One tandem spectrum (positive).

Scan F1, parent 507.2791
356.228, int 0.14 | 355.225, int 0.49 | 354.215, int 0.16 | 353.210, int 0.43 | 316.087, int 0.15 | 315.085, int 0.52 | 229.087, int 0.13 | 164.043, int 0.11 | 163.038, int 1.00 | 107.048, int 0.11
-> Best ion formula, uncertain: C31H39O6+. tR 9.0 min.
Assigned peaks: 355.225 C23H31O3+ | 353.210 C23H29O3+ | 315.085 C17H15O6+ | 163.038 C9H7O3+ | 107.048 C7H7O+

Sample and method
Species: Stachybotrys
Mass spectrometer: Xevo G2 Q-Tof
Study: Stachybotrys at
